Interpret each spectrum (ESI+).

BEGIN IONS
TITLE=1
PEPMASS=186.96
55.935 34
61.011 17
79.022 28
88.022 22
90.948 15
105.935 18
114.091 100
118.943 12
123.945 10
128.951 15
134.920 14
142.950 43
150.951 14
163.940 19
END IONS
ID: Reads as inorganic or metal-containing ion. (p = 0.80). RT = 1.1 min

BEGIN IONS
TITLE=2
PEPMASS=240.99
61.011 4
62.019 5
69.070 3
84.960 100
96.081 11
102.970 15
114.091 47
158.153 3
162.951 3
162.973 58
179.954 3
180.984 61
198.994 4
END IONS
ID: Reads as inorganic or metal-containing ion. A better scan would help confirm this. (p = 0.78). RT = 1.2 min

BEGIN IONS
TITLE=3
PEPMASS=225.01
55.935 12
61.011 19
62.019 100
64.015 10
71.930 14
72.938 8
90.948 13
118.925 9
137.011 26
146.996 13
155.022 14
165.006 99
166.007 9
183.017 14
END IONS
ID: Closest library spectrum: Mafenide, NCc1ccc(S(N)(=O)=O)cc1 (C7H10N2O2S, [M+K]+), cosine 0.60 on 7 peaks; too weak to name it. RT = 1.1 min

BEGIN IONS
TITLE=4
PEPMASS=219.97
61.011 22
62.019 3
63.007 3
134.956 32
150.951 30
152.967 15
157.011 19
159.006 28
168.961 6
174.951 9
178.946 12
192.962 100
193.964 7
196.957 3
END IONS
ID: Reads as inorganic or metal-containing ion. (p = 0.80). RT = 1.1 min

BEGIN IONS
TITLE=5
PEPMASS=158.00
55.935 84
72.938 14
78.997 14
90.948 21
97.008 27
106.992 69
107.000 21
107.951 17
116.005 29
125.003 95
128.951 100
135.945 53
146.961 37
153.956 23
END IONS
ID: Reads as inorganic or metal-containing ion. (p = 0.80). RT = 1.4 min

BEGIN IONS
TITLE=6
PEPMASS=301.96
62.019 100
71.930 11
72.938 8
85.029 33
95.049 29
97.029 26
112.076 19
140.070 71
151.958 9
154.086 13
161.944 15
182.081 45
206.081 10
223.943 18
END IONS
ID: Reads as inorganic or metal-containing ion. A better scan would help confirm this. (p = 0.78). RT = 1.2 min

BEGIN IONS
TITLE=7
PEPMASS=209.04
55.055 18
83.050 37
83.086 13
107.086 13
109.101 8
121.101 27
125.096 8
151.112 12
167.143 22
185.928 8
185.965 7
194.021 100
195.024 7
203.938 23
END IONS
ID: Fragments with one fitting formula: 83.050 C5H7O+, 55.055 C4H7+. RT = 1.3 min

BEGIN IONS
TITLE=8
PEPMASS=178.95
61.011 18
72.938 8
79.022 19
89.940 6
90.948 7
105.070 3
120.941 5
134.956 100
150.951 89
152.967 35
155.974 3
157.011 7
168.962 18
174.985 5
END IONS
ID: Reads as inorganic or metal-containing ion. (p = 0.80). RT = 1.3 min

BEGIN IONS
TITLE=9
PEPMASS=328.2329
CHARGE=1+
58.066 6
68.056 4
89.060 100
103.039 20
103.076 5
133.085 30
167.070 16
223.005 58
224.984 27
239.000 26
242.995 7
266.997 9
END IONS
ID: Fragments with one fitting formula: 103.039 C4H7O3+, 89.060 C4H9O2+, 58.066 C3H8N+. Commonly read as 89.060 (polyethylene glycol unit), though other structures fit. RT = 1.3 min

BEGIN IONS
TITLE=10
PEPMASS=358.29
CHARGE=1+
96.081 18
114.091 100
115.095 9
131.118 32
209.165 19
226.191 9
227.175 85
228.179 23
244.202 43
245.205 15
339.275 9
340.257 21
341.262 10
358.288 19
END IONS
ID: C18H37N4O3+; most likely C18H36N4O3 as [M+H]+. No structure assigned. The selected precursor is its M+1 isotope peak. (p = 0.87). RT = 1.1 min

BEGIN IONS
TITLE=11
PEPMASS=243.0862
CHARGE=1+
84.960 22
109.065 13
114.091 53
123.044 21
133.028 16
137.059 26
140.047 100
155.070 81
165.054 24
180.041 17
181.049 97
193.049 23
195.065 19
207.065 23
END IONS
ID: Fragments with one fitting formula: 123.044 C7H7O2+, 109.065 C7H9O+. RT = 1.2 min

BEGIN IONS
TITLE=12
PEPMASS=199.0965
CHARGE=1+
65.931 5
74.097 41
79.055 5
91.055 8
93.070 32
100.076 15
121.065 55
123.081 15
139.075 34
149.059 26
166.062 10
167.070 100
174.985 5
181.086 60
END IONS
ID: Fragments with one fitting formula: 123.081 C8H11O+, 121.065 C8H9O+, 93.070 C7H9+, 91.055 C7H7+, 79.055 C6H7+. RT = 1.3 min

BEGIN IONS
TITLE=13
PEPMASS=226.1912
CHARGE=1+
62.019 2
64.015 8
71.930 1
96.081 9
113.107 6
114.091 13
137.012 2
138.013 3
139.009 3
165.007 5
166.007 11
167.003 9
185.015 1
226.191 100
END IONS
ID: Fragments with one fitting formula: 114.091 C6H12NO+, 113.107 C6H13N2+, 96.081 C6H10N+. RT = 1.1 min

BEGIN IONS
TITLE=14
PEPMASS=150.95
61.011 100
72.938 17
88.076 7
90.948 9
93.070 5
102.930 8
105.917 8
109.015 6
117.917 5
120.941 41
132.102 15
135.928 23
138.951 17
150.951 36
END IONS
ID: Reads as inorganic or metal-containing ion. (p = 0.80). RT = 1.2 min

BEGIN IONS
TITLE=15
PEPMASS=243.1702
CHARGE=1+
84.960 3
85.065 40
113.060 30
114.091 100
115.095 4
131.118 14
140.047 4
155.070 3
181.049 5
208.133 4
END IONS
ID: Fragments with one fitting formula: 131.118 C6H15N2O+, 114.091 C6H12NO+, 113.060 C6H9O2+, 85.065 C5H9O+. RT = 1.2 min

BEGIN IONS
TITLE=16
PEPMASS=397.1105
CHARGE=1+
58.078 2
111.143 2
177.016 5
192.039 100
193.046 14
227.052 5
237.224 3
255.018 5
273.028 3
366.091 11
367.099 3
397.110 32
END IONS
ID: No annotation. RT = 1.4 min

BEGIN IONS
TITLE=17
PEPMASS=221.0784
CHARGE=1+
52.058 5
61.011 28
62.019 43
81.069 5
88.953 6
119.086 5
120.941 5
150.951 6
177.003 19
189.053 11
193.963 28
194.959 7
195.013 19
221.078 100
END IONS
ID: Fragments with one fitting formula: 119.086 C9H11+, 81.069 C6H9+. RT = 1.3 min

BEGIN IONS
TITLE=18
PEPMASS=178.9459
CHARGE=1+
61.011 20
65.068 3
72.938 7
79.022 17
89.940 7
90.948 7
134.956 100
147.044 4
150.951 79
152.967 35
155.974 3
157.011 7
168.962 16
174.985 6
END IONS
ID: Reads as inorganic or metal-containing ion. (p = 0.80). RT = 1.3 min

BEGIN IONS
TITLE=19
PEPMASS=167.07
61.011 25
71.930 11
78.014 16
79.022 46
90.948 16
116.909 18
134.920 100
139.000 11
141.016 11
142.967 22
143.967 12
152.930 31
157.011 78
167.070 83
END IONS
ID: Not annotated. RT = 1.2 min

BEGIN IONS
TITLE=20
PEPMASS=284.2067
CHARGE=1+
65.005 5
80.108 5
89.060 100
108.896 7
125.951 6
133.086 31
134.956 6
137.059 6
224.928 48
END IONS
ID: Not annotated. RT = 1.1 min

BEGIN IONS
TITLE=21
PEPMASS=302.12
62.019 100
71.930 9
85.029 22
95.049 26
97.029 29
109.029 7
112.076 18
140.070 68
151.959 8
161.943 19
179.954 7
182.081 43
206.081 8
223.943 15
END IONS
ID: Fragments with one fitting formula: 112.076 C6H10NO+, 109.029 C6H5O2+, 97.029 C5H5O2+, 95.049 C6H7O+, 85.029 C4H5O2+. RT = 1.2 min

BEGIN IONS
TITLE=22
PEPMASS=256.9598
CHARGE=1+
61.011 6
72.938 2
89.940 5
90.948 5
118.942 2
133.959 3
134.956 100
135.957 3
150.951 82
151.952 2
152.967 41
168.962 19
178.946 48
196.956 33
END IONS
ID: Reads as inorganic or metal-containing ion. (p = 0.80). RT = 1.1 min

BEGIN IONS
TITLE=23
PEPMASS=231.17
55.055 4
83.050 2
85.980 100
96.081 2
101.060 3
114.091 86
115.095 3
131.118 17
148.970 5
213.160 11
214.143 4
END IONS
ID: Fragments with one fitting formula: 131.118 C6H15N2O+, 114.091 C6H12NO+. RT = 1.0 min

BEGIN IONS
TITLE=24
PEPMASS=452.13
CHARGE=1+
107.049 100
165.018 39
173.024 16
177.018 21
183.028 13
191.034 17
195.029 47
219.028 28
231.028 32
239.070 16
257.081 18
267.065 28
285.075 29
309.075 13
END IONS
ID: Fragments with one fitting formula: 107.049 C7H7O+. RT = 1.3 min

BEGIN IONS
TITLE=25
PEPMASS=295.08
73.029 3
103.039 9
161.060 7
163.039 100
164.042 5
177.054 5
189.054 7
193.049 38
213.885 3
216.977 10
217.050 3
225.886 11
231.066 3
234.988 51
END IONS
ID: Fragments with one fitting formula: 103.039 C4H7O3+. RT = 1.1 min

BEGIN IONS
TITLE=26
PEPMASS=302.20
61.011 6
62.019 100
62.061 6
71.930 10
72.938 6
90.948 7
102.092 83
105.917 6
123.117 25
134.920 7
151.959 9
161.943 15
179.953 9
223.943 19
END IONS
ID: Fragments with one fitting formula: 102.092 C5H12NO+, 62.061 C2H8NO+. RT = 1.0 min

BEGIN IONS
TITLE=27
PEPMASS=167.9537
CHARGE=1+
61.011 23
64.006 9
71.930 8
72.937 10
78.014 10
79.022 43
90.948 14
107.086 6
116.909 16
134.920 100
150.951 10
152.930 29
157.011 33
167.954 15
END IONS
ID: Likely iron adduct ion: FeC2H8O3S+. (p = 0.97). RT = 1.2 min

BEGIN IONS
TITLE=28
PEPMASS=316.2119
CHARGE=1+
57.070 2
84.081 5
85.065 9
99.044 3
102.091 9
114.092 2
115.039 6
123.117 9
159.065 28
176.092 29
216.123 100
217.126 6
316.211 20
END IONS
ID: Fragments with one fitting formula: 115.039 C5H7O3+, 102.091 C5H12NO+, 85.065 C5H9O+. RT = 1.3 min

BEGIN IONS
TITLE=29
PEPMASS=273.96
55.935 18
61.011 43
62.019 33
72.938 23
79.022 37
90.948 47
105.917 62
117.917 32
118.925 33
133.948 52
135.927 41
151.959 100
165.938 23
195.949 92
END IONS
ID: Reads as inorganic or metal-containing ion. (p = 0.80). RT = 1.3 min

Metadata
Sample origin: Euphorbiaceae
Acquired on: Q-Exactive Plus
Preparation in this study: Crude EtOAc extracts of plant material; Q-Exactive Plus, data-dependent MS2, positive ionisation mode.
Extract: ethyl acetate
Material: plant crude extract
Setting: New Caledonia
Method: Q-Exactive Plus, ddMS2, positive mode
Dataset: New Caledonian Euphorbiaceae part1
